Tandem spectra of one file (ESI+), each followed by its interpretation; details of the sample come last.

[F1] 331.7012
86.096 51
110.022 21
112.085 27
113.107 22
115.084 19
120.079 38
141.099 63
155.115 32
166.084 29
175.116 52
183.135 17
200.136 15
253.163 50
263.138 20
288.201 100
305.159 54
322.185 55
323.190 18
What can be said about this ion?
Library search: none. No formula scored well. By mass alone: 120.079 C8H10N+, 115.084 C5H11N2O+, 113.107 C6H13N2+, 112.085 C5H10N3+, 110.022 C5H4NO2+, 86.096 C5H12N+. Elutes at 3.5 min.

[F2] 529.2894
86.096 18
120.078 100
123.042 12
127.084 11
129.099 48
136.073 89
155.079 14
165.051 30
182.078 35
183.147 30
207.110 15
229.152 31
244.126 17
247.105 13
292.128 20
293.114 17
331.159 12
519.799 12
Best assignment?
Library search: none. No formula scored well. By mass alone: 86.096 C5H12N+. Elutes at 3.7 min.

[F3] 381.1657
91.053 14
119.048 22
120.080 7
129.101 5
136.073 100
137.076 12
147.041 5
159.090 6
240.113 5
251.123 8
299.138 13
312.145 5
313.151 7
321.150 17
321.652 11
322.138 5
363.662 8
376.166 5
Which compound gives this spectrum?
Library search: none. Ranked ion formulas (unconfirmed): C16H22FN6O4+ (score 0.90, explains 81%). The first would be C16H21FN6O4 as [M+H]+. Under C16H22FN6O4+: fragments: 159.090 C10H11N2+, 129.101 C6H13N2O+, 119.048 C8H7O+. Elutes at 3.6 min.

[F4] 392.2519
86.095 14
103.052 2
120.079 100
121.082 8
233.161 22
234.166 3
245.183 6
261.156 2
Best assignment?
Tentatively Phe-Leu-Ile, CCC(C)C(NC(=O)C(CC(C)C)NC(=O)C(N)Cc1ccccc1)C(=O)O or a related isomer (C21H33N3O4, [M+H]+). (p = 0.53). Elutes at 3.8 min.
Peaks: 86.095 C5H12N+; 120.079 C8H10N+; 233.161 C14H21N2O+; 245.183 C12H25N2O3+

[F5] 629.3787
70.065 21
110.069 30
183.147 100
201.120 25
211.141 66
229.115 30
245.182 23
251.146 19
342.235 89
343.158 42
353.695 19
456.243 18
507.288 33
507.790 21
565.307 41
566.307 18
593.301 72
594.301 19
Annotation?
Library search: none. No formula scored well. By mass alone: 110.069 C5H8N3+, 70.065 C4H8N+. Elutes at 4.4 min.

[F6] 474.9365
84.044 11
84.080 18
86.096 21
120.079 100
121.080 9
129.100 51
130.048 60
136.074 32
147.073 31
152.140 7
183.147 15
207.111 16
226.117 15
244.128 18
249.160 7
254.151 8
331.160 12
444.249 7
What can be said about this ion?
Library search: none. No formula scored well. By mass alone: 130.048 C5H8NO3+, 120.079 C8H10N+, 86.096 C5H12N+, 84.080 C5H10N+, 84.044 C4H6NO+. Elutes at 3.5 min.

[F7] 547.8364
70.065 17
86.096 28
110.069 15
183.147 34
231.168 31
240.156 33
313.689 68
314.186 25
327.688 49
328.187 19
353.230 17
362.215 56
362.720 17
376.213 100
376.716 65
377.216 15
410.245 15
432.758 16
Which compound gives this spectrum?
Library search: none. No formula scored well. By mass alone: 110.069 C5H8N3+, 86.096 C5H12N+, 70.065 C4H8N+. Elutes at 4.1 min.

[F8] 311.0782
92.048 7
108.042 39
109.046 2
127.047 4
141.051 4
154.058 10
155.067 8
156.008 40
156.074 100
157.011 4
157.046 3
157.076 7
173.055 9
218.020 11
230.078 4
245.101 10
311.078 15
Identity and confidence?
[M+H]+ of C12H14N4O4S, probably Sulfadimethoxine, COc1cc(NS(=O)(=O)c2ccc(N)cc2)nc(OC)n1. Class: Benzene and substituted derivatives. (p = 0.79). Elutes at 3.9 min.
Peaks: 92.048 C6H6N+ from *c1ccc(N)cc1; 108.042 C6H6NO+; 156.008 C4H4N4OS+•; 156.074 C6H10N3O2+ from *Nc1cc(OC)nc(OC)n1; 218.020 C6H8N3O4S+ from *S(=O)(=O)Nc1cc(OC)nc(OC)n1; 245.101 C12H13N4O2+ (H2O2S lost); 311.078 precursor
Ranked candidates for C12H14N4O4S [M+H]+: Sulfadimethoxine, COc1cc(NS(=O)(=O)c2ccc(N)cc2)nc(OC)n1 79%; sulphamoprine, COc1cc(OC)nc(NS(=O)(=O)c2ccc(N)cc2)n1 9%; Sulfadoxine, COc1ncnc(NS(=O)(=O)c2ccc(N)cc2)c1OC 5%; not listed 7%

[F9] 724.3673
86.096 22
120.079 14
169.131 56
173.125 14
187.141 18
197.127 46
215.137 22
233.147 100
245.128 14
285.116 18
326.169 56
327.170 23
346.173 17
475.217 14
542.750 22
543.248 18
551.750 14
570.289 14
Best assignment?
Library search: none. No formula scored well. By mass alone: 120.079 C8H10N+, 86.096 C5H12N+. Elutes at 3.9 min.

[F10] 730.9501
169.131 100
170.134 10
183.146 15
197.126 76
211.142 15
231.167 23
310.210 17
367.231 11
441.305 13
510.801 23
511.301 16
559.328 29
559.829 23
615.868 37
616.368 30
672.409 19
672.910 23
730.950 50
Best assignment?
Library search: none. No formula scored well. Elutes at 4.4 min.

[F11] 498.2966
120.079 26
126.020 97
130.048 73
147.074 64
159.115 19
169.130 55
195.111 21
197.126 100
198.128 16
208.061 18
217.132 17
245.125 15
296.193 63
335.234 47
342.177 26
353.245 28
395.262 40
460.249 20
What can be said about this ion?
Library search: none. No formula scored well. By mass alone: 159.115 C12H15+, 130.048 C5H8NO3+, 120.079 C8H10N+. Elutes at 4.2 min.

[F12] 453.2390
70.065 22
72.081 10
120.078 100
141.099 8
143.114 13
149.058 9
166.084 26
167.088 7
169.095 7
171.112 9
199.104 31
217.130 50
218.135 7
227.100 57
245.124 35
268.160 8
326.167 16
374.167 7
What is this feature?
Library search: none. No formula scored well. By mass alone: 72.081 C4H10N+, 70.065 C4H8N+. Elutes at 4.1 min.

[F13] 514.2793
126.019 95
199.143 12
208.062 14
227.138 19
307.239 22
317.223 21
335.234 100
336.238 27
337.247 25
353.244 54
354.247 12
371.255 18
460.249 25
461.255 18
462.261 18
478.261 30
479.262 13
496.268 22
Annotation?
Tentatively 7-oxo-taurodeoxycholate, CC(CCC(=O)NCCS(=O)(=O)O)C1CCC2C3C(=O)CC4CC(O)CCC4(C)C3CC(O)C12C (C26H43NO7S, [M+H]+). Class: Steroids and steroid derivatives. (p = 0.68). Elutes at 4.1 min.
Peaks: 208.062 C7H14NO4S+; 307.239 C23H31+; 317.223 C24H29+; 335.234 C24H31O+; 337.247 C24H33O+; 353.244 C24H33O2+; 460.249 C26H38NO4S+ (3 H2O lost); 461.255 C26H39NO4S+•; 496.268 C26H42NO6S+ (H2O lost)
Ranked candidates for C26H43NO7S [M+H]+: 7-oxo-taurodeoxycholate, CC(CCC(=O)NCCS(=O)(=O)O)C1CCC2C3C(=O)CC4CC(O)CCC4(C)C3CC(O)C12C 68%; not listed 32%

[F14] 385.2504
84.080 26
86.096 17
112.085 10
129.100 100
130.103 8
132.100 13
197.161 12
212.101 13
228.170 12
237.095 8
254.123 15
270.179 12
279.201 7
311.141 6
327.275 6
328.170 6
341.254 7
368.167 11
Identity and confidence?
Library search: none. No formula scored well. By mass alone: 112.085 C5H10N3+, 86.096 C5H12N+, 84.080 C5H10N+. Elutes at 3.5 min.

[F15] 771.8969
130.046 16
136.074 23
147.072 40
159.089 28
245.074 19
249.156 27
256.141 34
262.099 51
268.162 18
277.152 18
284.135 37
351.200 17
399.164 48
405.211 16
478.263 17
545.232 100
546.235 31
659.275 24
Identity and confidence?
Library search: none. No formula scored well. By mass alone: 159.089 C10H11N2+. Elutes at 4.1 min.

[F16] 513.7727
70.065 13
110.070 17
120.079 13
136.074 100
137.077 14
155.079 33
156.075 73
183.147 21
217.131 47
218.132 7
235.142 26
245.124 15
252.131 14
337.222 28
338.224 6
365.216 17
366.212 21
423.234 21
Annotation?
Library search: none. No formula scored well. By mass alone: 156.075 C6H10N3O2+, 120.079 C8H10N+, 110.070 C5H8N3+, 70.065 C4H8N+. Elutes at 3.5 min.

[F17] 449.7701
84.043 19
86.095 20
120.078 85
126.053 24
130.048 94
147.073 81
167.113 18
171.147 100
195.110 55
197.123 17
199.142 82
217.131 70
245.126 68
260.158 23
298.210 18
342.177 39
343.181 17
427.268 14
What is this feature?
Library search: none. No formula scored well. By mass alone: 130.048 C5H8NO3+, 86.095 C5H12N+, 84.043 C4H6NO+. Elutes at 4.1 min.

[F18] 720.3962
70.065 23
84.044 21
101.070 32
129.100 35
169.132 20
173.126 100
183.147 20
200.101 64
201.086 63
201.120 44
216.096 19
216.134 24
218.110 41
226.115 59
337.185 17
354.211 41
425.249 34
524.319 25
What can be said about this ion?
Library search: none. No formula scored well. By mass alone: 169.132 C9H17N2O+, 101.070 C4H9N2O+, 84.044 C4H6NO+, 70.065 C4H8N+. Elutes at 3.5 min.

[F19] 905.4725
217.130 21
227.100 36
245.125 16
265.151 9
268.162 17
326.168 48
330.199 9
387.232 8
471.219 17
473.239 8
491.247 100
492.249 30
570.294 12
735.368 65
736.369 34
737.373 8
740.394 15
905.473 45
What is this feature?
Likely CC(NC(=O)C(N)C(C)C)C(=O)N1CCCC1C(=O)NC(Cc1ccccc1)C(=O)N1CCCC1C(=O)NC(CCC(=O)O)C(=O)NC(C(=O)NC(Cc1ccccc1)C(=O)O)C(C)C or a close isomer (C46H64N8O11, [M+H]+). Class: Carboxylic acids and derivatives. (p = 0.78). Elutes at 4.2 min.
Peaks: 227.100 C10H15N2O4+; 265.151 C14H21N2O3+; 268.162 C13H22N3O3+; 736.369 C40H54N3O10+; 905.473 precursor
Ranked candidates for C46H64N8O11 [M+H]+: CC(NC(=O)C(N)C(C)C)C(=O)N1CCCC1C(=O)NC(Cc1ccccc1)C(=O)N1CCCC1C(=O)NC(CCC(=O)O)C(=O)NC(C(=O)NC(Cc1ccccc1)C(=O)O)C(C)C 78%; not listed 22%

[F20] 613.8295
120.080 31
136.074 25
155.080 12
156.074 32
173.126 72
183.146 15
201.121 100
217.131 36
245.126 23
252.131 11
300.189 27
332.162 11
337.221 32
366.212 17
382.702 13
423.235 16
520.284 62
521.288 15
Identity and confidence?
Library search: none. No formula scored well. By mass alone: 120.080 C8H10N+. Elutes at 3.8 min.

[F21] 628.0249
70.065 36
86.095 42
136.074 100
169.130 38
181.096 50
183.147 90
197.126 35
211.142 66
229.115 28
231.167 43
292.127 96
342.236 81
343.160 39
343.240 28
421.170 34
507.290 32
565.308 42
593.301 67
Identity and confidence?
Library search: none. No formula scored well. By mass alone: 86.095 C5H12N+, 70.065 C4H8N+. Elutes at 4.4 min.

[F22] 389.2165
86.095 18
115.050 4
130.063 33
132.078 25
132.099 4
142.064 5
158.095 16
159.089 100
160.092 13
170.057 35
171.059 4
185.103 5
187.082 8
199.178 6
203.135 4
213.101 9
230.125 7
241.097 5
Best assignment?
Tentatively CC(C)CC(NC(=O)C(C)NC(=O)C(N)Cc1c[nH]c2ccccc12)C(=O)O or a related isomer (C20H28N4O4, [M+H]+). (p = 0.52). Elutes at 3.6 min.
Peaks: 86.095 C5H12N+; 115.050 C4H7N2O2+; 130.063 C9H8N+; 142.064 C10H8N+; 158.095 C11H12N+; 159.089 C10H11N2+; 199.178 C11H23N2O+; 213.101 C13H13N2O+; 230.125 C13H16N3O+
Ranked candidates for C20H28N4O4 [M+H]+: CC(C)CC(NC(=O)C(C)NC(=O)C(N)Cc1c[nH]c2ccccc12)C(=O)O 15%; CCC(C)C(NC(=O)C(C)NC(=O)C(N)Cc1c[nH]c2ccccc12)C(=O)O 8%; not listed 77%

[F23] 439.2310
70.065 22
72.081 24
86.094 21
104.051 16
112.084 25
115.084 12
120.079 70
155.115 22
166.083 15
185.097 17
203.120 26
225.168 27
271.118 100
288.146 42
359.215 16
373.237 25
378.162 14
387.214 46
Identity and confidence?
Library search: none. No formula scored well. By mass alone: 120.079 C8H10N+, 72.081 C4H10N+. Elutes at 3.7 min.

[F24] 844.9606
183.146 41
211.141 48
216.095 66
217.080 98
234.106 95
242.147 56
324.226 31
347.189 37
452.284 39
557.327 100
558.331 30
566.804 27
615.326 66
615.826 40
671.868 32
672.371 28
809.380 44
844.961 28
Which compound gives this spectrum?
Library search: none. No formula scored well. Elutes at 4.3 min.

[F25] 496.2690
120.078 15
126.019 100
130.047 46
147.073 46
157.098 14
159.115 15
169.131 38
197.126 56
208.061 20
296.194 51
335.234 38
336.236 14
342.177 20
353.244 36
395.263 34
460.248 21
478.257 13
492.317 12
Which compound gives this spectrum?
Composition C26H42NO6S+; not identified further. This scan alone may not settle the call. Elutes at 4.2 min.

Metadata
Sample origin: Mus musculus
Mass spectrometer: impact
Study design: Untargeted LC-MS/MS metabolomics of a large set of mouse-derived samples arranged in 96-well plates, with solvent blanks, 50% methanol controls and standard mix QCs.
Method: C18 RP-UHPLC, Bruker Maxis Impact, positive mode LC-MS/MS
